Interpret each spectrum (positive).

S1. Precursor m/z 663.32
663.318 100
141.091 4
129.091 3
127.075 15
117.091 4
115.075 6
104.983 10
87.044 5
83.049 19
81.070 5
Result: By mass alone: 141.091 C8H13O2+, 129.091 C7H13O2+, 127.075 C7H11O2+, 117.091 C6H13O2+, 115.075 C6H11O2+, 87.044 C4H7O2+, 83.049 C5H7O+, 81.070 C6H9+. No confident formula. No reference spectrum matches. RT = 504 s

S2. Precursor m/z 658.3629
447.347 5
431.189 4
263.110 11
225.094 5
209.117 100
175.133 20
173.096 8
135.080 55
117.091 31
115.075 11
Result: By mass alone: 135.080 C9H11O+, 117.091 C6H13O2+, 115.075 C6H11O2+. No confident formula. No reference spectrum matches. RT = 501 s

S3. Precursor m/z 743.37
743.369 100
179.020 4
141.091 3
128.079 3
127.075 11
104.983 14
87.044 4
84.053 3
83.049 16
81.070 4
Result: By mass alone: 141.091 C8H13O2+, 127.075 C7H11O2+, 87.044 C4H7O2+, 83.049 C5H7O+, 81.070 C6H9+. No confident formula. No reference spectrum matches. RT = 506 s

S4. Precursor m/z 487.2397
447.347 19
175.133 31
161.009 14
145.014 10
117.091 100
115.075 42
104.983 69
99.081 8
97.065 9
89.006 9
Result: By mass alone: 117.091 C6H13O2+, 115.075 C6H11O2+, 99.081 C6H11O+, 97.065 C6H9O+. No confident formula. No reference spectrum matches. RT = 497 s

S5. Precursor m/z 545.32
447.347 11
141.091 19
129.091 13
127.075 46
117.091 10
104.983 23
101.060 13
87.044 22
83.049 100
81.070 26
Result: By mass alone: 141.091 C8H13O2+, 129.091 C7H13O2+, 127.075 C7H11O2+, 117.091 C6H13O2+, 101.060 C5H9O2+, 87.044 C4H7O2+, 83.049 C5H7O+, 81.070 C6H9+. No confident formula. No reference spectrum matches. RT = 507 s

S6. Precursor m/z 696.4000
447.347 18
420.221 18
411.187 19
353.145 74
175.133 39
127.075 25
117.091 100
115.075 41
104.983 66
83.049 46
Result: By mass alone: 127.075 C7H11O2+, 117.091 C6H13O2+, 115.075 C6H11O2+, 83.049 C5H7O+. No confident formula. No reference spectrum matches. RT = 492 s

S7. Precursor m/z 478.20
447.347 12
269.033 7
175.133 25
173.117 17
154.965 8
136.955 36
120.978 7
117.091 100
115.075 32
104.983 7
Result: By mass alone: 173.117 C9H17O3+, 117.091 C6H13O2+, 115.075 C6H11O2+. No confident formula. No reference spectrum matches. RT = 503 s

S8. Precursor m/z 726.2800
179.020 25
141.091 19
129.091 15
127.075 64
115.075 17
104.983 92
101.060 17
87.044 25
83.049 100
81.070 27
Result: By mass alone: 141.091 C8H13O2+, 129.091 C7H13O2+, 127.075 C7H11O2+, 115.075 C6H11O2+, 101.060 C5H9O2+, 87.044 C4H7O2+, 83.049 C5H7O+, 81.070 C6H9+. No confident formula. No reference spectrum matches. RT = 506 s

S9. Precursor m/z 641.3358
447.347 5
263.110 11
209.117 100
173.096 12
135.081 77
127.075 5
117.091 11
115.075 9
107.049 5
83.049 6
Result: By mass alone: 135.081 C9H11O+, 117.091 C6H13O2+, 115.075 C6H11O2+, 83.049 C5H7O+. No confident formula. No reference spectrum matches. RT = 496 s

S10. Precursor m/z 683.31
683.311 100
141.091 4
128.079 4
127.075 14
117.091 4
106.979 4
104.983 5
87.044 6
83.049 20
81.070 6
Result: By mass alone: 141.091 C8H13O2+, 127.075 C7H11O2+, 117.091 C6H13O2+, 87.044 C4H7O2+, 83.049 C5H7O+, 81.070 C6H9+. No confident formula. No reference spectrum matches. RT = 492 s

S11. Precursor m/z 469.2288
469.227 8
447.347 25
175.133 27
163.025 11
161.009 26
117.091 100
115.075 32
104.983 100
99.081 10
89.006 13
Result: By mass alone: 117.091 C6H13O2+, 115.075 C6H11O2+, 99.081 C6H11O+. No confident formula. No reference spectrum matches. RT = 494 s

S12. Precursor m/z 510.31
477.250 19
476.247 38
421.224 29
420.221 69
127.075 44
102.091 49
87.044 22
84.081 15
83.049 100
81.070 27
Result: By mass alone: 127.075 C7H11O2+, 102.091 C5H12NO+, 87.044 C4H7O2+, 84.081 C5H10N+, 83.049 C5H7O+, 81.070 C6H9+. No confident formula. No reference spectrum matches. RT = 501 s

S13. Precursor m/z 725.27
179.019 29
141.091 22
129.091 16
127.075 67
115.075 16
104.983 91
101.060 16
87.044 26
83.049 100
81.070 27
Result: By mass alone: 141.091 C8H13O2+, 129.091 C7H13O2+, 127.075 C7H11O2+, 115.075 C6H11O2+, 101.060 C5H9O2+, 87.044 C4H7O2+, 83.049 C5H7O+, 81.070 C6H9+. No confident formula. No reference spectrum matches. RT = 505 s

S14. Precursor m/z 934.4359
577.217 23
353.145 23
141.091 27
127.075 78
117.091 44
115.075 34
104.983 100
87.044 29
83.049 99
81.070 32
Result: By mass alone: 141.091 C8H13O2+, 127.075 C7H11O2+, 117.091 C6H13O2+, 115.075 C6H11O2+, 87.044 C4H7O2+, 83.049 C5H7O+, 81.070 C6H9+. No confident formula. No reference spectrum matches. RT = 505 s

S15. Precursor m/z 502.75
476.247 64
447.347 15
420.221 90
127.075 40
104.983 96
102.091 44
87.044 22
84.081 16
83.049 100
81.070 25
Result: By mass alone: 127.075 C7H11O2+, 102.091 C5H12NO+, 87.044 C4H7O2+, 84.081 C5H10N+, 83.049 C5H7O+, 81.070 C6H9+. No confident formula. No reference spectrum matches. RT = 493 s

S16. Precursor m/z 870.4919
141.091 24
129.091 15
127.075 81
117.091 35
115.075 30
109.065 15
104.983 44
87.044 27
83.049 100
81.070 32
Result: By mass alone: 141.091 C8H13O2+, 129.091 C7H13O2+, 127.075 C7H11O2+, 117.091 C6H13O2+, 115.075 C6H11O2+, 109.065 C7H9O+, 87.044 C4H7O2+, 83.049 C5H7O+, 81.070 C6H9+. No confident formula. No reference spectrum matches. RT = 508 s

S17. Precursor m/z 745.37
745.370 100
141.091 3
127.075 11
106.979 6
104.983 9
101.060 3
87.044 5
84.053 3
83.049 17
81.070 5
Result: By mass alone: 141.091 C8H13O2+, 127.075 C7H11O2+, 101.060 C5H9O2+, 87.044 C4H7O2+, 83.049 C5H7O+, 81.070 C6H9+. No confident formula. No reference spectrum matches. RT = 509 s

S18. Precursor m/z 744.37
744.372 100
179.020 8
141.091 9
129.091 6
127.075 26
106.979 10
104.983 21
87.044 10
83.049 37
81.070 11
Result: By mass alone: 141.091 C8H13O2+, 129.091 C7H13O2+, 127.075 C7H11O2+, 87.044 C4H7O2+, 83.049 C5H7O+, 81.070 C6H9+. No confident formula. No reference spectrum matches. RT = 502 s

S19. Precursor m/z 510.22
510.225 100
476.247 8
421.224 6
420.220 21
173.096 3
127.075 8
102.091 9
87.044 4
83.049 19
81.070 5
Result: By mass alone: 127.075 C7H11O2+, 102.091 C5H12NO+, 87.044 C4H7O2+, 83.049 C5H7O+, 81.070 C6H9+. No confident formula. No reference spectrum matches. RT = 495 s

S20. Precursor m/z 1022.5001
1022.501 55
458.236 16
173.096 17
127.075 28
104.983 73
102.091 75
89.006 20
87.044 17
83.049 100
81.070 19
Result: By mass alone: 127.075 C7H11O2+, 102.091 C5H12NO+, 87.044 C4H7O2+, 83.049 C5H7O+, 81.070 C6H9+. No confident formula. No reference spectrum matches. RT = 492 s

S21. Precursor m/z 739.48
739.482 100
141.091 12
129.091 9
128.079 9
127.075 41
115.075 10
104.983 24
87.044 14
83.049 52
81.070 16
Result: By mass alone: 141.091 C8H13O2+, 129.091 C7H13O2+, 127.075 C7H11O2+, 115.075 C6H11O2+, 87.044 C4H7O2+, 83.049 C5H7O+, 81.070 C6H9+. No confident formula. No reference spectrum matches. RT = 505 s

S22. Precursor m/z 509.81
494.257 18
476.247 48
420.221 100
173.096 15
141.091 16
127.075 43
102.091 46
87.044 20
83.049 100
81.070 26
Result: By mass alone: 127.075 C7H11O2+, 102.091 C5H12NO+, 87.044 C4H7O2+, 83.049 C5H7O+, 81.070 C6H9+. No confident formula. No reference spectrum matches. RT = 497 s

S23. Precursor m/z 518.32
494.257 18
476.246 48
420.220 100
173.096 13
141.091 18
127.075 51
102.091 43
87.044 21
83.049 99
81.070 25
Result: By mass alone: 141.091 C8H13O2+, 127.075 C7H11O2+, 102.091 C5H12NO+, 87.044 C4H7O2+, 83.049 C5H7O+, 81.070 C6H9+. No confident formula. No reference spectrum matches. RT = 498 s

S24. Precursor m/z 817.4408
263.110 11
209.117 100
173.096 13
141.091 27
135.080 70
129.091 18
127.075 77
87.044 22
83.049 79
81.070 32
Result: By mass alone: 141.091 C8H13O2+, 135.080 C9H11O+, 129.091 C7H13O2+, 127.075 C7H11O2+, 87.044 C4H7O2+, 83.049 C5H7O+, 81.070 C6H9+. No confident formula. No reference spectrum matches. RT = 496 s

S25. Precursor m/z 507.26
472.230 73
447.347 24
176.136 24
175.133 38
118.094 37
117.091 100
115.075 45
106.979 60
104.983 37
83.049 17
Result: By mass alone: 117.091 C6H13O2+, 115.075 C6H11O2+, 83.049 C5H7O+. No confident formula. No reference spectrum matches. RT = 492 s

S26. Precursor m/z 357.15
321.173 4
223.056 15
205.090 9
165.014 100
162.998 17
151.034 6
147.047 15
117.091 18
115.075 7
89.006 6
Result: By mass alone: 117.091 C6H13O2+, 115.075 C6H11O2+. No confident formula. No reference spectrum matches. RT = 494 s

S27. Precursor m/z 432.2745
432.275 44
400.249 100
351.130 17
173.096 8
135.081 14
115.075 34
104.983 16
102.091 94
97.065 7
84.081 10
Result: By mass alone: 135.081 C9H11O+, 115.075 C6H11O2+, 102.091 C5H12NO+, 97.065 C6H9O+, 84.081 C5H10N+. No confident formula. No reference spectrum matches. RT = 491 s

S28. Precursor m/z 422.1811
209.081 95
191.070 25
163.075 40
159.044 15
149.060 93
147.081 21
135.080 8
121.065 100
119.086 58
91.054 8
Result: By mass alone: 135.080 C9H11O+, 121.065 C8H9O+, 119.086 C9H11+, 91.054 C7H7+. No confident formula. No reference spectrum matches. RT = 493 s

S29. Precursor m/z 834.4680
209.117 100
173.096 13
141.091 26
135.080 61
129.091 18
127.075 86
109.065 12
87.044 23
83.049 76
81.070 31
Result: By mass alone: 141.091 C8H13O2+, 135.080 C9H11O+, 129.091 C7H13O2+, 127.075 C7H11O2+, 109.065 C7H9O+, 87.044 C4H7O2+, 83.049 C5H7O+, 81.070 C6H9+. No confident formula. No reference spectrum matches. RT = 498 s

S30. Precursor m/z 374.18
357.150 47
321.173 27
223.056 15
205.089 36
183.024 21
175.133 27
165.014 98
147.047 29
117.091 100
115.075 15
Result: By mass alone: 117.091 C6H13O2+, 115.075 C6H11O2+. No confident formula. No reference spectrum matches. RT = 490 s

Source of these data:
Source given for the study: environmental samples
Instrument: Q Exactive
Preparation in this study: Dissolved organic matter extracted by solid phase extraction (PPL); untargeted LC-MS/MS on a Q Exactive.
Material: coral reef dissolved organic matter (PPL extract)
Setting: coral reef incubation experiment
Extract: solid phase extraction PPL
Project: Coral reef DOM - REACTOME Hawaii 2017
Keywords: Coral, Incubation, Marine DOM
